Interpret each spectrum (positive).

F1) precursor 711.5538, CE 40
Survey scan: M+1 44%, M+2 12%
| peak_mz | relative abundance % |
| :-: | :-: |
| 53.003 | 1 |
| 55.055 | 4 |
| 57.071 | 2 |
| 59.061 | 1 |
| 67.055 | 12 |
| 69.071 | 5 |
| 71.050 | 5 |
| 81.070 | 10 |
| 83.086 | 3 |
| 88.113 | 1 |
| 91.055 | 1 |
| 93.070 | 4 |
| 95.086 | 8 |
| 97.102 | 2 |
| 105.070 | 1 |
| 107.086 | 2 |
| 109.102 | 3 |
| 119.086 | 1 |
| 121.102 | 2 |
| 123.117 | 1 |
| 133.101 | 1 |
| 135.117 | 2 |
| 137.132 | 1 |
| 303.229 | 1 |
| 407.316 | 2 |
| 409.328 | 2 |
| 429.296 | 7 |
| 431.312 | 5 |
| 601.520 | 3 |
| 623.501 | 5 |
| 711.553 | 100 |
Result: Likely formula C43H76O6 ([M+Na]+, ion C43H76NaO6+). RT 13.9 min.
Assigned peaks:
- 53.003 C3HO+
- 55.055 C4H7+
- 57.071 C4H9+
- 67.055 C5H7+
- 69.071 C5H9+
- 71.050 C4H7O+
- 81.070 C6H9+
- 83.086 C6H11+
- 91.055 C7H7+
- 93.070 C7H9+
- 95.086 C7H11+
- 97.102 C7H13+
- 105.070 C8H9+
- 107.086 C8H11+
- 109.102 C8H13+
- 119.086 C9H11+
- 121.102 C9H13+
- 123.117 C9H15+
- 133.101 C10H13+
- 135.117 C10H15+
- 137.132 C10H17+
- 303.229 C18H32NaO2+
- 409.328 C23H46NaO4+
- 429.296 C25H42NaO4+
- 431.312 C25H44NaO4+
- 623.501 C39H68NaO4+ loss of C4H8O2
- 711.553 precursor

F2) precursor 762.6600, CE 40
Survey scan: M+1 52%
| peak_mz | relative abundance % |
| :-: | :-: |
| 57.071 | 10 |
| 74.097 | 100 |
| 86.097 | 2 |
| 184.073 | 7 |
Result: Tentative composition C47H88NO6+. The call may need more than this one scan. RT 13.9 min.
Assigned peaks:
- 57.071 C4H9+

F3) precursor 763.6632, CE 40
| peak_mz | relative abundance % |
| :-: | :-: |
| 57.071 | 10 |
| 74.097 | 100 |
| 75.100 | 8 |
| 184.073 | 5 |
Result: Low-mass fragments fit 74.097 C4H12N+, 57.071 C4H9+. RT 13.9 min.

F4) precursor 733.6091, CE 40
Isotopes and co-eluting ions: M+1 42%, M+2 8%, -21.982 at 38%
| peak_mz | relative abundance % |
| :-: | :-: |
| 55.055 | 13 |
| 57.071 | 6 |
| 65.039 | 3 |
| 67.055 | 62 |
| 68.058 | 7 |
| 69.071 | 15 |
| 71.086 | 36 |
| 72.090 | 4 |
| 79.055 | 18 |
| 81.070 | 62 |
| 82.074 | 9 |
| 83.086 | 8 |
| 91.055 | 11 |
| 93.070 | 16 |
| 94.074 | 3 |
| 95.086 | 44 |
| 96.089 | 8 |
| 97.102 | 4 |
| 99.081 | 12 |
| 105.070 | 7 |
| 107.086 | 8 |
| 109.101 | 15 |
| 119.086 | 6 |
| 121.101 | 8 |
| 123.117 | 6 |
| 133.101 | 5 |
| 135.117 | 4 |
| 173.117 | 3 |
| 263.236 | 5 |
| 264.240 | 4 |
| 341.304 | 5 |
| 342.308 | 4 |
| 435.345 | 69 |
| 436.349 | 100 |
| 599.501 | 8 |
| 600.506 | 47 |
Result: Low-mass fragments fit 133.101 C10H13+, 123.117 C9H15+, 121.101 C9H13+, 119.086 C9H11+, 109.101 C8H13+, 107.086 C8H11+, 105.070 C8H9+, 95.086 C7H11+, 93.070 C7H9+, 91.055 C7H7+, 83.086 C6H11+, 81.070 C6H9+, 79.055 C6H7+, 71.086 C5H11+, 69.071 C5H9+, 67.055 C5H7+, 57.071 C4H9+, 55.055 C4H7+. RT 13.9 min.

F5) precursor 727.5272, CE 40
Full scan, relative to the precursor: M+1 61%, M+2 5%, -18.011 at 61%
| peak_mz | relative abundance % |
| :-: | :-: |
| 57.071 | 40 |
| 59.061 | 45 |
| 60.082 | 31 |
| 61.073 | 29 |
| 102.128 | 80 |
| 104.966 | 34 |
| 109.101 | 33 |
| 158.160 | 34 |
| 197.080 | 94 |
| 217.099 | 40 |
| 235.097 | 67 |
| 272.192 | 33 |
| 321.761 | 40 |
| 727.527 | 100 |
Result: Tentative composition C43H76KO6+. RT 13.9 min.
Assigned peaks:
- 57.071 C4H9+
- 109.101 C8H13+
- 197.080 C10H13O4+
- 217.099 C12H18KO+
- 235.097 C13H15O4+
- 727.527 precursor

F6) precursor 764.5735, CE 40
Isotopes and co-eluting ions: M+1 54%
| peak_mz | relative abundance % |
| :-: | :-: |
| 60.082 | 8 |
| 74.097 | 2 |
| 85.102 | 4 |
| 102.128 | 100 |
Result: Low-mass fragments fit 102.128 C6H16N+, 60.082 C3H10N+. RT 14.0 min.

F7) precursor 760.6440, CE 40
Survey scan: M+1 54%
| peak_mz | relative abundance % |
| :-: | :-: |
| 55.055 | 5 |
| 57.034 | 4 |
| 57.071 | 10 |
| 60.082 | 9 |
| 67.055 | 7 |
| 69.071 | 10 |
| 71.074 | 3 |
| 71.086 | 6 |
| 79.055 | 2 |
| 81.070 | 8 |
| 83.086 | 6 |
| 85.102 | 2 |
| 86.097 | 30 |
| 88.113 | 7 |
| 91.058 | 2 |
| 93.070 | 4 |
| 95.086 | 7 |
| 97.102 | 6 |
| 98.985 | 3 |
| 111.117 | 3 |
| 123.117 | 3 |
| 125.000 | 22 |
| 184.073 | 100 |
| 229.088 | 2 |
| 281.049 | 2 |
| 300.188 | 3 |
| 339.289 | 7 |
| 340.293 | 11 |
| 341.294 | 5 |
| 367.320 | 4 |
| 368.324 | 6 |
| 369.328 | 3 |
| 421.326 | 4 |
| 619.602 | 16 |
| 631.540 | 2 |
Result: Low-mass fragments fit 97.102 C7H13+, 95.086 C7H11+, 88.113 C5H14N+, 86.097 C5H12N+, 83.086 C6H11+, 81.070 C6H9+, 71.086 C5H11+, 69.071 C5H9+, 67.055 C5H7+, 60.082 C3H10N+, 57.071 C4H9+. RT 14.0 min.

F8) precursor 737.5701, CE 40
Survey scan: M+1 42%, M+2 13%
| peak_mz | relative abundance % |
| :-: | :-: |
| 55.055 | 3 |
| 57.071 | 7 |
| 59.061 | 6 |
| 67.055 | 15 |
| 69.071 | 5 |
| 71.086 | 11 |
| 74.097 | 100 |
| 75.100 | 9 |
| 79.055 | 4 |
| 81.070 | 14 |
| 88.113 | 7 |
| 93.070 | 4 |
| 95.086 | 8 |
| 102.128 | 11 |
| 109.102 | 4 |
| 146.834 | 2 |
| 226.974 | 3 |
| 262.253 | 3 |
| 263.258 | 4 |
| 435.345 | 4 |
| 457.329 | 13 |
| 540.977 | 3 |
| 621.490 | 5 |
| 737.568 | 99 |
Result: Tentative composition C45H78NaO6+. Another ion of the same compound would help confirm this. RT 14.0 min.

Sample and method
Organism or sample type: Mus musculus
Mass spectrometer: Thermo Q Exactive Plus Orbitrap
Sample metadata: method: positive ion mode, reversed phase C18; material: heart; treatment: sham surgery (control); genotype: Fgf21 floxed control (wild type); time: 2 weeks post-surgery; surgery: Sham
Study: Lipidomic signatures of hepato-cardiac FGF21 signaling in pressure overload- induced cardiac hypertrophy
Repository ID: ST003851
